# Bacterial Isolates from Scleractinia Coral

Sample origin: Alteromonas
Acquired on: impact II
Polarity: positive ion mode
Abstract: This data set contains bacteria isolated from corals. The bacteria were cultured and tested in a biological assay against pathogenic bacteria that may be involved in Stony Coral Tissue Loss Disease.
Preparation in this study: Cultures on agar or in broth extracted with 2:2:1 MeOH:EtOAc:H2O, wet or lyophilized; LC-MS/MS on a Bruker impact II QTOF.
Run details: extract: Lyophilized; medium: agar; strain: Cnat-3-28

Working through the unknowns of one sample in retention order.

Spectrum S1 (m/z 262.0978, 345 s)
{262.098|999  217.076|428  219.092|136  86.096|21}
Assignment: Tentatively 10H-indolo[3,2-b]quinoline-11-carboxamide, NC(=O)c1c2ccccc2nc2c1[nH]c1ccccc12 (C16H11N3O, [M+H]+).
Fragment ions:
262.098 = C16H12N3O+ (precursor)
219.092 = C15H11N2+ loss of HNCO
217.076 = C15H9N2+ loss of CH3NO
Possible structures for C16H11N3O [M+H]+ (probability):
10H-indolo[3,2-b]quinoline-11-carboxamide, NC(=O)c1c2ccccc2nc2c1[nH]c1ccccc12 0.64
something else 0.36

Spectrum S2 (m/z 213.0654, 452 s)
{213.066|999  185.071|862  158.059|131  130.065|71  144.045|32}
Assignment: [M+H]+ of C12H8N2O2; a weak lead is 2-Amino-3H-phenoxazin-3-one, Nc1cc2nc3ccccc3oc-2cc1=O or something close to it.
Fragment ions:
213.066 = C12H9N2O2+ (precursor)
185.071 = C11H9N2O+ loss of CO
158.059 = C10H8NO+ loss of C2HNO
130.065 = C9H8N+ loss of C3HNO2
Possible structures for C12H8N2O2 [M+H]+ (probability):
2-Amino-3H-phenoxazin-3-one, Nc1cc2nc3ccccc3oc-2cc1=O 0.21
2-methyl-3H-benzo[e]benzimidazole-4,5-dione, Cc1nc2c([nH]1)C(=O)C(=O)c1ccccc1-2 0.14
something else 0.65

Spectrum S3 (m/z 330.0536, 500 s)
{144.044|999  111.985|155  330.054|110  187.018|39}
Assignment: [M+H]+ of C15H11N3O4S, probably Indolokine A3, O=C(O)CNC(=O)c1csc(C(=O)c2c[nH]c3ccccc23)n1. Likely class: Carboxylic acids and derivatives.
Fragment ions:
330.054 = C15H12N3O4S+ (precursor)
144.044 = C9H6NO+ (*C(=O)c1c[nH]c2ccccc12)
111.985 = C4H2NOS+
Possible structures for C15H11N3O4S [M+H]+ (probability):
Indolokine A3, O=C(O)CNC(=O)c1csc(C(=O)c2c[nH]c3ccccc23)n1 0.74
something else 0.26

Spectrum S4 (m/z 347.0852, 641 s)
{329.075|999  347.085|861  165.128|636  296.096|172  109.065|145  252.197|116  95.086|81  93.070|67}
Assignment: Precursor loses H2O to 329.075. By mass alone: 95.086 C7H11+, 93.070 C7H9+. Formula: undetermined. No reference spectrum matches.

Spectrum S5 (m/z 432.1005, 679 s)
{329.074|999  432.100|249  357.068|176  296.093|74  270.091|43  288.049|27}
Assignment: Precursor loses C2H5NO2 to 357.068. Tentative formulas, best first: C23H18N3O4S+ 0.15. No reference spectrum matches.

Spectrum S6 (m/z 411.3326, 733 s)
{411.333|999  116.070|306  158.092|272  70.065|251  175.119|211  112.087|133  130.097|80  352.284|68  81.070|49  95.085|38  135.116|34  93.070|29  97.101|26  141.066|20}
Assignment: Tentatively the lipid FA 16:1 amide of arginine (C22H42N4O3, [M+H]+).
Fragment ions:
411.333 = C22H43N4O3+ (precursor)
352.284 = C21H38NO3+ loss of CH5N3
175.119 = C6H15N4O2+
158.092 = C6H12N3O2+
141.066 = C6H9N2O2+
130.097 = C5H12N3O+
116.070 = C5H10NO2+
112.087 = C5H10N3+
97.101 = C7H13+
95.085 = C7H11+
93.070 = C7H9+
81.070 = C6H9+
70.065 = C4H8N+

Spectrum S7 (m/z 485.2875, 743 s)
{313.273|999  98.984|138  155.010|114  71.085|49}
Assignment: Likely the lipid LPG 16:0 (C22H45O9P, [M+H]+).
Fragment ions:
313.273 = C19H37O3+
155.010 = C3H8O5P+
98.984 = H4O4P+
71.085 = C5H11+

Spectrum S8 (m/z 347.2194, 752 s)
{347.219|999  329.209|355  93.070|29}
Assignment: Ion formula probably C19H32NaO4+. Another ion of the same compound would help confirm this.
Fragment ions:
347.219 = C19H32NaO4+ (precursor)
329.209 = C19H30NaO3+ loss of H2O
93.070 = C7H9+

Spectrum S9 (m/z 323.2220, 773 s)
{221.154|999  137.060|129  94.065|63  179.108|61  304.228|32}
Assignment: Ion formula probably C19H31O4+.
Fragment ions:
221.154 = C14H21O2+
137.060 = C8H9O2+

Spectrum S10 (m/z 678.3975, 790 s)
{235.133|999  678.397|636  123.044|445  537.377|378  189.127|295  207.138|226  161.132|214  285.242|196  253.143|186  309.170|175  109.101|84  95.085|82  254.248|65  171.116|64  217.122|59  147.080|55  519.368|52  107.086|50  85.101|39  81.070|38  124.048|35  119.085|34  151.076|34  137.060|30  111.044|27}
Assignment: Precursor loses C2H8NO4P to 537.377. By mass alone: 171.116 C13H15+, 161.132 C12H17+, 109.101 C8H13+, 107.086 C8H11+, 95.085 C7H11+. Formula: undetermined. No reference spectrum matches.

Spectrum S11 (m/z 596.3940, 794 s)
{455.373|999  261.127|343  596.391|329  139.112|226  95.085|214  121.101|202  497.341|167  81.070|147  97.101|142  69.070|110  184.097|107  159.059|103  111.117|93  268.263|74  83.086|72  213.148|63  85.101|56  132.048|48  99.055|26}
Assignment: Precursor loses C2H8NO4P to 455.373. By mass alone: 111.117 C8H15+, 97.101 C7H13+, 95.085 C7H11+, 85.101 C6H13+, 83.086 C6H11+, 81.070 C6H9+, 69.070 C5H9+. Tentative formulas, best first: C36H54NO6+ 0.47. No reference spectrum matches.

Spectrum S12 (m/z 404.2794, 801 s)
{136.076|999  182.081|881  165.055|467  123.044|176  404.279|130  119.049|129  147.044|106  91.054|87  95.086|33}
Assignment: Tentatively the lipid FA 15:1 amide of tyrosine (C24H37NO4, [M+H]+).
Fragment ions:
404.279 = C24H38NO4+ (precursor)
182.081 = C9H12NO3+
165.055 = C9H9O3+
147.044 = C9H7O2+
136.076 = C8H10NO+
123.044 = C7H7O2+
119.049 = C8H7O+
91.054 = C7H7+

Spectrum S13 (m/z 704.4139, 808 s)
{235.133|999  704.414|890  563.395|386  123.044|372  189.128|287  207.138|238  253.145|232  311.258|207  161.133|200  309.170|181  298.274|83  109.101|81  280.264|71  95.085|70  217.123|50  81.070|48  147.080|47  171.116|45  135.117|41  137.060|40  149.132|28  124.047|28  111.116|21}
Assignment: Tentatively the lipid PE 30:4;O3 (C35H62NO11P, [M+H]+).
Fragment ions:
704.414 = C35H63NO11P+ (precursor)
563.395 = C33H55O7+
311.258 = C19H35O3+
309.170 = C17H25O5+
298.274 = C18H36NO2+
280.264 = C18H34NO+
235.133 = C14H19O3+
217.123 = C14H17O2+
207.138 = C13H19O2+
189.128 = C13H17O+
171.116 = C13H15+
161.133 = C12H17+
147.080 = C10H11O+
137.060 = C8H9O2+
123.044 = C7H7O2+
109.101 = C8H13+
95.085 = C7H11+
81.070 = C6H9+

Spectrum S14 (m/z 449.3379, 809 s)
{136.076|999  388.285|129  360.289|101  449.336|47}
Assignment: Composition C26H45N2O4+; not identified further. Likely class: Carboxylic acids and derivatives.
Fragment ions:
449.336 = C26H45N2O4+ (precursor)
388.285 = C24H38NO3+ loss of C2H7NO
360.289 = C23H38NO2+ loss of C3H7NO2
136.076 = C8H10NO+

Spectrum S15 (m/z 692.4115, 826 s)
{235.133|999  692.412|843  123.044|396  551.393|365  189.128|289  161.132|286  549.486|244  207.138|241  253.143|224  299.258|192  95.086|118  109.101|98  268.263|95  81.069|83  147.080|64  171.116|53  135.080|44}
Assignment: Precursor loses C2H8NO4P to 551.393. By mass alone: 161.132 C12H17+, 109.101 C8H13+, 95.086 C7H11+, 81.069 C6H9+. Formula: undetermined. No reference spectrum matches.

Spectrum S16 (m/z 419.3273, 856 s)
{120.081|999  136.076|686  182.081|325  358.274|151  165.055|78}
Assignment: Ion formula probably C25H43N2O3+. Likely class: Carboxylic acids and derivatives.
Fragment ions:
358.274 = C23H36NO2+ loss of C2H7NO
182.081 = C9H12NO3+
165.055 = C9H9O3+
136.076 = C8H10NO+
120.081 = C8H10N+
